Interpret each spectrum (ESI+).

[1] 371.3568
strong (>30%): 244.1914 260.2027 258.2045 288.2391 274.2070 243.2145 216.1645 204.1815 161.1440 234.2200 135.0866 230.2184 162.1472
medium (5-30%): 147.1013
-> By mass alone: 147.1013 C7H15O3+. No confident formula. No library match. Elutes at 1707 s.

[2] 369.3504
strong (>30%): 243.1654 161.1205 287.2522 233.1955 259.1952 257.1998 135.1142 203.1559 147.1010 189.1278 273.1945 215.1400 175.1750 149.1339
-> Ion formula probably C27H45+. This scan alone may not settle the call. Much of the strong signal is not assigned to this ion. Elutes at 1741 s.

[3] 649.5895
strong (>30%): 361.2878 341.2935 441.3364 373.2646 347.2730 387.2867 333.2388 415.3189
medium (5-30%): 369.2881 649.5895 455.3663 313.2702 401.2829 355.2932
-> Ion formula probably C45H77O2+. This scan alone may not settle the call. Much of the strong signal is not assigned to this ion. Elutes at 1704 s.

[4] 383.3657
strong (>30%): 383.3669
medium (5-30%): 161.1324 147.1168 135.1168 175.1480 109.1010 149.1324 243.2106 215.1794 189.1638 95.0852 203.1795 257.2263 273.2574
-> Composition C28H47+; not identified further. Class: Steroids and steroid derivatives. Elutes at 1715 s.
Peaks: 95.0852 = C7H11+ | 109.1010 = C8H13+ | 135.1168 = C10H15+ | 147.1168 = C11H15+ | 149.1324 = C11H17+ | 161.1324 = C12H17+ | 175.1480 = C13H19+ | 189.1638 = C14H21+ | 203.1795 = C15H23+ | 215.1794 = C16H23+ | 243.2106 = C18H27+ | 257.2263 = C19H29+ | 273.2574 = C20H33+ | 383.3669 = precursor
Possible structures (probability): 30% Campesterol, CC(C)C(C)CCC(C)C1CCC2C3CC=C4CC(O)CCC4(C)C3CCC12C as [M+H-H2O]+ | 4% 6alpha-hydroxycampestanol, CC(C)C(C)CCC(C)C1CCC2C3CC(O)C4CC(O)CCC4(C)C3CCC12C as [M+H-2H2O]+ | 66% not listed

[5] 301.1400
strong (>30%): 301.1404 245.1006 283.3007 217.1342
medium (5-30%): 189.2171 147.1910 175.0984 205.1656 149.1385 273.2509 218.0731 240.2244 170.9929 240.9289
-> Ion formula probably C16H22NaO4+. This scan alone may not settle the call. Much of the strong signal is not assigned to this ion. Elutes at 1732 s.

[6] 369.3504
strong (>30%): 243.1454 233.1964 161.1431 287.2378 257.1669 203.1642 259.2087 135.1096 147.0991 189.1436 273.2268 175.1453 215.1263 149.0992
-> Ion formula probably C27H45+. This scan alone may not settle the call. Much of the strong signal is not assigned to this ion. Elutes at 1733 s.

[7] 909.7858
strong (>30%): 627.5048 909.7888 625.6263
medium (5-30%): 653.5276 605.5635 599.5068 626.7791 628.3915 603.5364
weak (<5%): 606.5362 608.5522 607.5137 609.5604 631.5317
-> Composition C57H106NaO6+; not identified further. This scan alone may not settle the call. Elutes at 1710 s.

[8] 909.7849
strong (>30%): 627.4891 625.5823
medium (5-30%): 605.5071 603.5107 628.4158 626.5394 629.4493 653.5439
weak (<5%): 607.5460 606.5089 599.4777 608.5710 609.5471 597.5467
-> Composition C57H106NaO6+; not identified further. This scan alone may not settle the call. Elutes at 1719 s.

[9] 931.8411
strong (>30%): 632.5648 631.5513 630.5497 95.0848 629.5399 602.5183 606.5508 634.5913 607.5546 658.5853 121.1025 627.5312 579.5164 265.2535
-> Ion formula probably C58H111N2O6+. This ion alone may not settle the call. Elutes at 1696 s.

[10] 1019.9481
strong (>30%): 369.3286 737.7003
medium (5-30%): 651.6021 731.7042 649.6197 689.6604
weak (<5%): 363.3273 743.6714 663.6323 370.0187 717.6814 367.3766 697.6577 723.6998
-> Ion formula probably C72H123O2+. This scan alone may not settle the call. Much of the strong signal is not assigned to this ion. Elutes at 1744 s.

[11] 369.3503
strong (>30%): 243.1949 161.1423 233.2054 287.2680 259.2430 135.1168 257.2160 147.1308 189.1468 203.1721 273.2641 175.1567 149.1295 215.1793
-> Ion formula probably C27H45+. This scan alone may not settle the call. Much of the strong signal is not assigned to this ion. Elutes at 1714 s.

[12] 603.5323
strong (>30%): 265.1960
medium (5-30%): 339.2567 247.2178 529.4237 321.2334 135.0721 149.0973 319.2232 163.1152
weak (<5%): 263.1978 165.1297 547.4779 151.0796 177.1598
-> Composition C39H71O4+; not identified further. This scan alone may not settle the call. Elutes at 1717 s.

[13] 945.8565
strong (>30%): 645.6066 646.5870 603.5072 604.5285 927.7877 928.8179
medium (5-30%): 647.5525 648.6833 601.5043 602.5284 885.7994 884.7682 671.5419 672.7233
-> Ion formula probably C59H113N2O6+. This ion alone may not settle the call. Elutes at 1721 s.
Peaks: 601.5043 = C38H67NO4+• | 602.5284 = C39H70O4+• | 603.5072 = C37H67N2O4+ | 604.5285 = C38H70NO4+ | 645.6066 = C42H79NO3+• | 885.7994 = C56H105N2O5+ (loss of C3H8O)

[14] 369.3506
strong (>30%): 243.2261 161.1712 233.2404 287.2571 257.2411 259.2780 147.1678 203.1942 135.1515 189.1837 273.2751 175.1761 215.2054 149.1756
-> Ion formula probably C27H45+. This scan alone may not settle the call. Much of the strong signal is not assigned to this ion. Elutes at 1695 s.

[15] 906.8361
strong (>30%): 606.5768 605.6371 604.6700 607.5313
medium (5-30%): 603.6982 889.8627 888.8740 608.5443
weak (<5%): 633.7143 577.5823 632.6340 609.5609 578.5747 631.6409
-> Ion formula probably C57H110NO6+. What was isolated is the M+2 isotope of that ion. Elutes at 1719 s.

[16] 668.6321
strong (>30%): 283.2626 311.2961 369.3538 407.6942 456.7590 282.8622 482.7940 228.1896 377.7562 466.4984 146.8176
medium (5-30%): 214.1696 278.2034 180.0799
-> Composition C45H82NO2+; not identified further. Elutes at 1739 s.

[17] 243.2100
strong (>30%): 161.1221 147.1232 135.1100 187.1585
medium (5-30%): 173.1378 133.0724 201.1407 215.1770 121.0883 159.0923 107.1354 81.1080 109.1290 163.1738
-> Composition C18H27+; not identified further. This scan alone may not settle the call. Much of the strong signal is not assigned to this ion. Elutes at 1701 s.

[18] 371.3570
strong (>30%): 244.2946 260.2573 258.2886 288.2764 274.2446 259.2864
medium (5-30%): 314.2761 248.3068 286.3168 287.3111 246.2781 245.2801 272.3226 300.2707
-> Ion formula probably C27H45+. What was isolated is the M+2 isotope of that ion. Elutes at 1740 s.

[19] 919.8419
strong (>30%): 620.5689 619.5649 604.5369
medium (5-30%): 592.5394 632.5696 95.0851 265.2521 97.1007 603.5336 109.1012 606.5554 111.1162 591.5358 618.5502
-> Composition C57H111N2O6+; not identified further. This ion alone may not settle the call. Elutes at 1724 s.
Peaks: 95.0851 = C7H11+ | 97.1007 = C7H13+ | 109.1012 = C8H13+ | 111.1162 = C8H15+ | 265.2521 = C18H33O+ | 591.5358 = C38H71O4+ | 603.5336 = C39H71O4+ | 619.5649 = C40H75O4+

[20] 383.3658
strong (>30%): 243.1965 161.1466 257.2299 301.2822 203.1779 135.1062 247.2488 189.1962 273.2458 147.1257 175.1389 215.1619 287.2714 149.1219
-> Composition C28H47+; not identified further. This scan alone may not settle the call. Much of the strong signal is not assigned to this ion. Elutes at 1694 s.

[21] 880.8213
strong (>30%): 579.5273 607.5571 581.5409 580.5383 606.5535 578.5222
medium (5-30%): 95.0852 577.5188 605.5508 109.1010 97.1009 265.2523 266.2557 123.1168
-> Composition C55H108NO6+; not identified further. What was isolated is the M+2 isotope of that ion. Elutes at 1712 s.

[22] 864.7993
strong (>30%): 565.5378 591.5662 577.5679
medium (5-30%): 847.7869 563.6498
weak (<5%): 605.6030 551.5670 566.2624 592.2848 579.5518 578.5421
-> Composition C54H106NO6+; not identified further. This scan alone may not settle the call. Elutes at 1692 s.

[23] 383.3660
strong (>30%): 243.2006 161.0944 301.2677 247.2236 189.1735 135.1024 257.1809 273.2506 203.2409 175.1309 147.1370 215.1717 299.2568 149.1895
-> Composition C28H47+; not identified further. This scan alone may not settle the call. Much of the strong signal is not assigned to this ion. Elutes at 1724 s.

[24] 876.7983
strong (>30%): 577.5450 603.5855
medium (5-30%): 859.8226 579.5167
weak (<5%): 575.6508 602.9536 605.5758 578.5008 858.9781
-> Composition C55H106NO6+; not identified further. This scan alone may not settle the call. Elutes at 1698 s.

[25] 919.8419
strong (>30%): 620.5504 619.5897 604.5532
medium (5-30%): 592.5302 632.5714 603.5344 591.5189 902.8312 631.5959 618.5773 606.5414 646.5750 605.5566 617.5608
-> Ion formula probably C57H111N2O6+. This ion alone may not settle the call. Elutes at 1724 s.
Peaks: 591.5189 = C37H69NO4+• | 592.5302 = C37H70NO4+ | 603.5344 = C39H71O4+ | 604.5532 = C38H72N2O3+• | 617.5608 = C39H73N2O3+ | 620.5504 = C38H72N2O4+• | 631.5959 = C37H79N2O5+ | 646.5750 = C41H76NO4+

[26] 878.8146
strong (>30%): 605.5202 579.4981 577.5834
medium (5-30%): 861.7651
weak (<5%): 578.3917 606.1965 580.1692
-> Composition C55H108NO6+; not identified further. This scan alone may not settle the call. Elutes at 1718 s.

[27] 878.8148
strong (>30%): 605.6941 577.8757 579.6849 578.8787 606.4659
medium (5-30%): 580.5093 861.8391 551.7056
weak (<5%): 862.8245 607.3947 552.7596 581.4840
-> Ion formula probably C55H108NO6+. Elutes at 1710 s.

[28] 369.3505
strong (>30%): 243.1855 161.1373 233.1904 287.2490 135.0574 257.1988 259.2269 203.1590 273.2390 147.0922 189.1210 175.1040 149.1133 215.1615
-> Composition C27H45+; not identified further. This scan alone may not settle the call. Much of the strong signal is not assigned to this ion. Elutes at 1723 s.

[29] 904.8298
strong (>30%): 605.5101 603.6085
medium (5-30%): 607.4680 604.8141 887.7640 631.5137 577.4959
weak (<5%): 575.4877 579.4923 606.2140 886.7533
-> Ion formula probably C57H110NO6+. This scan alone may not settle the call. Elutes at 1726 s.

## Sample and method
Organism: Homo sapiens
Extract: modified Folch chloroform/methanol
Method: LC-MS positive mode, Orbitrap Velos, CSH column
Material: plasma
Data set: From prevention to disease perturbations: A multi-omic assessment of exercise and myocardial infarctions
